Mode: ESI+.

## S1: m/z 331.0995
197.0266 [999] = C9H9O3S+ (piece *S(=O)(=O)c1ccc(O)c(CC=C)c1)
331.0995 [917] = C18H19O4S+ (precursor)
161.0710 [864]
149.0597 [691] = C9H9O2+
105.0698 [396] = C8H9+
79.0545 [345] = C6H7+
133.0648 [178] = C9H9O+ (piece *c1ccc(O)c(CC=C)c1)
103.0540 [174] = C8H7+
156.9952 [164] = C6H5O3S+
151.0751 [144] = C9H11O2+
55.0185 [91] = C3H3O+
303.0680 [69] = C16H15O4S+
91.0542 [67] = C7H7+ benzyl/tropylium
81.0701 [64] = C6H9+
ID: Likely 4,4'-Sulfonylbis[2-(prop-2-en-1-yl)phenol], C=CCc1cc(S(=O)(=O)c2ccc(O)c(CC=C)c2)ccc1O (C18H18O4S, [M+H]+). Confidence 0.78. Retention 5.1 min.
Structure candidates for C18H18O4S [M+H]+, most likely first: 78% 4,4'-Sulfonylbis[2-(prop-2-en-1-yl)phenol], C=CCc1cc(S(=O)(=O)c2ccc(O)c(CC=C)c2)ccc1O; 12% 1-prop-2-enoxy-4-(4-prop-2-enoxyphenyl)sulfonylbenzene, C=CCOc1ccc(S(=O)(=O)c2ccc(OCC=C)cc2)cc1; 10% something else

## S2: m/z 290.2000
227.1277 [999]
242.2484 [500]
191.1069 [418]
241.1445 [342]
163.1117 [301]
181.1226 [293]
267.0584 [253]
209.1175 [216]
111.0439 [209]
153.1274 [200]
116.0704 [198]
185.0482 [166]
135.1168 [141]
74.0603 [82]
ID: Small ions: 153.1274 C10H17O+, 74.0603 C3H8NO+. Formula: undetermined. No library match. Retention 5.2 min.

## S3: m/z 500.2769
62.0605 [999] = C2H8NO+
285.2209 [677] = C20H29O+
131.0853 [527] = C10H11+
359.2592 [497] = C23H35O3+
267.2107 [390] = C20H27+
117.0697 [344] = C9H9+
105.0700 [334] = C8H9+
201.1638 [308] = C15H21+
145.1011 [296] = C11H13+
93.0699 [284] = C7H9+
67.0547 [262] = C5H7+
91.0541 [253] = C7H7+
95.0855 [251] = C7H11+
243.2106 [250] = C18H27+
ID: Probably LPE 20:5, C25H42NO7P, as [M+H]+. Confidence 0.82. Retention 5.2 min.

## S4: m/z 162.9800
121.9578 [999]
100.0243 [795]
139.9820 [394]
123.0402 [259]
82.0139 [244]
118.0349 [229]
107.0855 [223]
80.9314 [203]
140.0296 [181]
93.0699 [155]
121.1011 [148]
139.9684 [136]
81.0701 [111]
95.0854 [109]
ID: Formula: undetermined. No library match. Retention 5.2 min.

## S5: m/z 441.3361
277.2159 [999] = C18H29O2+
295.2254 [173]
129.0543 [170] = C6H9O3+
121.1011 [142] = C9H13+
81.0700 [129] = C6H9+
249.2216 [72] = C17H29O+
165.1281 [71] = C11H17O+
278.2185 [69]
111.0442 [68] = C6H7O2+
107.0854 [60] = C8H11+
119.0855 [56] = C9H11+
85.0285 [55] = C4H5O2+
161.1321 [50] = C12H17+
147.1162 [49] = C11H15+
ID: Best ion formula, uncertain: C29H45O3+. Confidence 0.80. Retention 5.3 min.

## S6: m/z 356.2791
85.0286 [999] = C4H5O2+
356.2797 [268] = C20H38NO4+ (precursor)
309.9033 [130]
97.0648 [125] = C6H9O+
105.0700 [93] = C8H9+
109.1008 [82] = C8H13+
269.7155 [80]
135.1166 [79] = C10H15+
259.8634 [78]
253.2706 [77]
158.9687 [74]
107.0854 [74] = C8H11+
218.8691 [67]
164.1347 [66]
ID: Best ion formula, uncertain: C20H38NO4+. Confidence 0.89. Retention 5.4 min.

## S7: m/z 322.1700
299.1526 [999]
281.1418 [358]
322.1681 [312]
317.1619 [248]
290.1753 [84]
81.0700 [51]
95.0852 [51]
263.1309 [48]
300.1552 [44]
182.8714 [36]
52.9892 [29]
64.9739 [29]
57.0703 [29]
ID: Small ions: 95.0852 C7H11+, 81.0700 C6H9+. Formula: undetermined. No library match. Retention 5.5 min.

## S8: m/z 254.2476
254.2476 [999] = C16H32NO+ (precursor)
69.0702 [915] = C5H9+
83.0856 [723] = C6H11+
95.0856 [719] = C7H11+
81.0701 [709] = C6H9+
97.1011 [653] = C7H13+
57.0704 [629] = C4H9+
219.2106 [551] = C16H27+
135.1169 [545] = C10H15+
109.1014 [495] = C8H13+
121.1013 [435] = C9H13+
71.0858 [388] = C5H11+
225.1856 [327]
237.2213 [319] = C16H29O+
ID: Likely formula C16H31NO ([M+H]+, ion C16H32NO+). Class: Fatty Acyls. Confidence 0.73. Retention 5.7 min.

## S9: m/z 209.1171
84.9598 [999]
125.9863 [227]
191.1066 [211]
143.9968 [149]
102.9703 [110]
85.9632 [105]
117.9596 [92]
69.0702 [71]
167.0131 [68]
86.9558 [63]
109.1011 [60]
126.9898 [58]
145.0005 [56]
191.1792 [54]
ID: Best ion formula, uncertain: C12H17O3+. Some main peaks are unassigned, so the spectrum may be mixed. Retention 5.7 min.

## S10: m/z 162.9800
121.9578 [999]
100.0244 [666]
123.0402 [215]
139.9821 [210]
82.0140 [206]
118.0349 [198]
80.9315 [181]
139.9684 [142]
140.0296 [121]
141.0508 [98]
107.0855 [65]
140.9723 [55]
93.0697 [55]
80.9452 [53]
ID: Formula: undetermined. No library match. Retention 5.8 min.

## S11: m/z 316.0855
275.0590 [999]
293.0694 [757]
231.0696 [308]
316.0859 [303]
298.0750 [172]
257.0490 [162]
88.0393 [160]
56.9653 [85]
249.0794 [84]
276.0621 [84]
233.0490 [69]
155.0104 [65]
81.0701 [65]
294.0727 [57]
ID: Precursor loses H2O to 298.0750. Small ions: 88.0393 C3H6NO2+, 81.0701 C6H9+. Formula: undetermined. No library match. Retention 5.9 min.

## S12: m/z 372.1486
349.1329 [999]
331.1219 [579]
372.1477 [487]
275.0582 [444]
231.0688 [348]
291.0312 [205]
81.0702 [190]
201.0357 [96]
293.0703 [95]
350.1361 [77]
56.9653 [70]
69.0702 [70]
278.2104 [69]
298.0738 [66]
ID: Small ions: 81.0702 C6H9+, 69.0702 C5H9+. Formula: undetermined. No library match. Retention 5.9 min.

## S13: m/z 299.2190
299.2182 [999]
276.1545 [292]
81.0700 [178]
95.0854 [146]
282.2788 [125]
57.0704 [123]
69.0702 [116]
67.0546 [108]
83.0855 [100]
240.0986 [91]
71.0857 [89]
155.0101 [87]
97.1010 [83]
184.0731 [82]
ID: Small ions: 97.1010 C7H13+, 95.0854 C7H11+, 83.0855 C6H11+, 81.0700 C6H9+, 71.0857 C5H11+, 69.0702 C5H9+, 67.0546 C5H7+, 57.0704 C4H9+. Formula: undetermined. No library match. Retention 5.9 min.

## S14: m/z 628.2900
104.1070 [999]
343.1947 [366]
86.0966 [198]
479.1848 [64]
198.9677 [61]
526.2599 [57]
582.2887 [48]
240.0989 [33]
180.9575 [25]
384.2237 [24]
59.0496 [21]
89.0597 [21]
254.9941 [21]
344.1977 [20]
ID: Small ions: 104.1070 C5H14NO+, 86.0966 C5H12N+. Commonly read as 104.1070 (choline), 86.0966 (leucine or isoleucine immonium), though other structures fit. Formula: undetermined. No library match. Retention 6.0 min.

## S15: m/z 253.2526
179.1431 [999]
95.0855 [467] = C7H11+
81.0702 [438] = C6H9+
57.0704 [397] = C4H9+
71.0859 [239] = C5H11+
109.1012 [235] = C8H13+
69.0703 [201] = C5H9+
67.0546 [172] = C5H7+
212.2010 [158]
83.0855 [150] = C6H11+
97.1013 [95] = C7H13+
107.0857 [93] = C8H11+
85.1015 [88] = C6H13+
121.1012 [81] = C9H13+
ID: Composition C17H33O+; not identified further. Confidence 0.98. Retention 6.0 min.
Structure candidates for C17H34O2 [M+H-H2O]+, most likely first: 15% 4-hydroxyheptadecan-6-one, CCCCCCCCCCCC(=O)CC(O)CCC; 3% FA 17:0, CCCCCCCCCCCCCCCCC(=O)O; 3% 1-hydroxyheptadecan-4-one, CCCCCCCCCCCCCC(=O)CCCO; 79% something else

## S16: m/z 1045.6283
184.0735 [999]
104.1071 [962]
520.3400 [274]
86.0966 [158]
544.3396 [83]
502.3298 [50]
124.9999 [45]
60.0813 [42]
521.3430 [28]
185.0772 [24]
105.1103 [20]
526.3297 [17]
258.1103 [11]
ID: Small ions: 104.1071 C5H14NO+, 86.0966 C5H12N+. Commonly read as 104.1071 (choline), though other structures fit. Formula: undetermined. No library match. Retention 6.1 min.

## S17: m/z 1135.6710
104.1070 [999] = C5H14NO+
184.0735 [508] = C5H15NO4P+
86.0966 [172] = C5H12N+
568.3387 [135]
105.1103 [51]
60.0812 [34]
124.9998 [34]
508.2528 [28]
532.2502 [24]
550.3286 [15]
507.2498 [14]
146.9818 [13]
531.2468 [12]
567.3210 [12]
ID: Tentatively the lipid LPC 22:6 (C30H50NO7P, [2M+H]+). Another ion of the same compound would help confirm this. Confidence 0.56. Retention 6.1 min.

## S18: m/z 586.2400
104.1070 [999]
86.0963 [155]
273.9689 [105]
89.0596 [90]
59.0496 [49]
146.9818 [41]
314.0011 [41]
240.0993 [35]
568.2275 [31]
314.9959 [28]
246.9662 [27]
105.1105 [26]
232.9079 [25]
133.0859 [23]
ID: Small ions: 104.1070 C5H14NO+, 89.0596 C4H9O2+, 86.0963 C5H12N+. Commonly read as 104.1070 (choline), 86.0963 (leucine or isoleucine immonium), though other structures fit. Formula: undetermined. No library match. Retention 6.1 min.

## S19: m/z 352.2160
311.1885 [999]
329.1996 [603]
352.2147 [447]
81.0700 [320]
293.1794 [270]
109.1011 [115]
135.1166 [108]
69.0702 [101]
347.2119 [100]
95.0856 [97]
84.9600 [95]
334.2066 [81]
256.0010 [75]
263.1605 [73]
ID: Small ions: 135.1166 C10H15+, 109.1011 C8H13+, 95.0856 C7H11+, 81.0700 C6H9+, 69.0702 C5H9+. Formula: undetermined. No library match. Retention 6.2 min.

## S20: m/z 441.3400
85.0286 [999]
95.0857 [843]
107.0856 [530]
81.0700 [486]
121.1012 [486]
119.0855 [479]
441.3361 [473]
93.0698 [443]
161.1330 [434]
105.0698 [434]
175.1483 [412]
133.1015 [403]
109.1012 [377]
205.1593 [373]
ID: Small ions: 161.1330 C12H17+, 133.1015 C10H13+, 121.1012 C9H13+, 119.0855 C9H11+, 109.1012 C8H13+, 107.0856 C8H11+, 105.0698 C8H9+, 95.0857 C7H11+, 93.0698 C7H9+, 85.0286 C4H5O2+, 81.0700 C6H9+. Candidate ion formulas, none certain: C26H49O3S+ (score 0.45, explains 96%). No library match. Retention 6.2 min.

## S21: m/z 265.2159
98.9843 [999]
95.0856 [492] = C7H11+
71.0859 [451] = C5H11+
81.0702 [440] = C6H9+
57.0704 [406] = C4H9+
155.1430 [305] = C10H19O+
85.1012 [281] = C6H13+
97.0649 [268] = C6H9O+
67.0546 [181] = C5H7+
69.0703 [163] = C5H9+
99.0443 [159] = C5H7O2+
249.1851 [144] = C16H25O2+
109.1013 [127] = C8H13+
107.0857 [101] = C8H11+
ID: Composition C17H29O2+; not identified further. Confidence 0.92. Retention 6.2 min.

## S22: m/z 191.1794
105.9630 [999]
191.1794 [459] = C14H23+ (precursor)
135.1169 [324] = C10H15+
121.1012 [288] = C9H13+
107.0856 [192] = C8H11+
149.9528 [187]
93.0699 [171] = C7H9+
95.0856 [131] = C7H11+
167.9639 [131]
149.1326 [130] = C11H17+
109.1012 [127] = C8H13+
128.0192 [95]
81.0701 [90] = C6H9+
79.0544 [54] = C6H7+
ID: Composition C14H23+; not identified further. May be an in-source fragment. Confidence 1.00. Retention 6.3 min.

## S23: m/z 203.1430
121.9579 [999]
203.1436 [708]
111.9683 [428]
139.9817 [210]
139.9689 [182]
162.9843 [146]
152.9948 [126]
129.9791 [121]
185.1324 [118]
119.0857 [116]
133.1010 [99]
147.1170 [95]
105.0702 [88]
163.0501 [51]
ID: Best ion formula, uncertain: C14H19O+. This spectrum alone may not be enough to confirm it. Some main peaks are unassigned, so the spectrum may be mixed. Retention 6.4 min.

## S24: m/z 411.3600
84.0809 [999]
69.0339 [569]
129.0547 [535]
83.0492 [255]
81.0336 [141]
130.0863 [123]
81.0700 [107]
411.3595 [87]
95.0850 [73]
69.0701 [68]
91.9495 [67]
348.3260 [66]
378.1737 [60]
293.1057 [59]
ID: Small ions: 130.0863 C6H12NO2+, 129.0547 C6H9O3+, 95.0850 C7H11+, 84.0809 C5H10N+, 83.0492 C5H7O+, 81.0700 C6H9+, 81.0336 C5H5O+, 69.0701 C5H9+, 69.0339 C4H5O+. Commonly read as 84.0809 (lysine or pipecolate immonium), though other structures fit. Formula: undetermined. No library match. Retention 6.4 min.

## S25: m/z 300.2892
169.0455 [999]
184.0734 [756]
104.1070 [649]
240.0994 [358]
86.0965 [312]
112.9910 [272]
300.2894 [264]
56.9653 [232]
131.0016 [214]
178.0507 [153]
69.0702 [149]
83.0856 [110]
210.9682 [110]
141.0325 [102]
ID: Small ions: 104.1070 C5H14NO+, 86.0965 C5H12N+, 83.0856 C6H11+, 69.0702 C5H9+. Commonly read as 104.1070 (choline), though other structures fit. Formula: undetermined. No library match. Retention 6.4 min.

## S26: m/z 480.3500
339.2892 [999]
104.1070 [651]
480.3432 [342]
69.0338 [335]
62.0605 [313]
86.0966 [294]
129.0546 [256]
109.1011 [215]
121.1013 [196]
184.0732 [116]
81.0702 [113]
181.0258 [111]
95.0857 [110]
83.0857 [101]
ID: Small ions: 129.0546 C6H9O3+, 121.1013 C9H13+, 109.1011 C8H13+, 104.1070 C5H14NO+, 95.0857 C7H11+, 86.0966 C5H12N+, 83.0857 C6H11+, 81.0702 C6H9+, 69.0338 C4H5O+, 62.0605 C2H8NO+. Commonly read as 104.1070 (choline), though other structures fit. Formula: undetermined. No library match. Retention 6.5 min.

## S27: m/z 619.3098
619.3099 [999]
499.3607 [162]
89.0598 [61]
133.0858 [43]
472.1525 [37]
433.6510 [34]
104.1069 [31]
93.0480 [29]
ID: Small ions: 133.0858 C6H13O3+, 104.1069 C5H14NO+, 89.0598 C4H9O2+. Commonly read as 133.0858 (polyethylene glycol unit), 104.1069 (choline), 89.0598 (polyethylene glycol unit), though other structures fit. Formula: undetermined. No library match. Retention 6.7 min.

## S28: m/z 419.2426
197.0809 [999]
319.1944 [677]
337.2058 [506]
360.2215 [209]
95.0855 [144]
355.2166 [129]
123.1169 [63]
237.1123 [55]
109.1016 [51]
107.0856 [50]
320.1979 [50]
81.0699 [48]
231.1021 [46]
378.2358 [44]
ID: Small ions: 123.1169 C9H15+, 109.1016 C8H13+, 107.0856 C8H11+, 95.0855 C7H11+. Formula: undetermined. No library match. Retention 6.7 min.

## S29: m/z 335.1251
335.1266 [999] = C19H20NaO4+ (precursor)
84.9599 [423]
95.0855 [319] = C7H11+
81.0700 [239] = C6H9+
67.0546 [152] = C5H7+
248.8509 [129]
109.1015 [127] = C8H13+
135.1171 [122] = C10H15+
121.1015 [119] = C9H13+
69.0451 [108]
69.0703 [106] = C5H9+
190.2153 [79]
93.0700 [78] = C7H9+
293.1489 [76]
ID: Best ion formula, uncertain: C19H20NaO4+. Another ion of the same compound would help confirm this. Confidence 0.89. Retention 6.8 min.

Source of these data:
Organism: Mus musculus
Instrument: Q Exactive
Preparation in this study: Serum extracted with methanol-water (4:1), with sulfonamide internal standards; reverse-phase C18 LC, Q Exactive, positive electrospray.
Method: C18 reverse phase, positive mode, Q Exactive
Treatment: control (no sleep deprivation)
Health: healthy
Extract: methanol-water (4:1)
Material: serum
Strain: C57BL/6N
Title: ONR Primary - plasma
Accession: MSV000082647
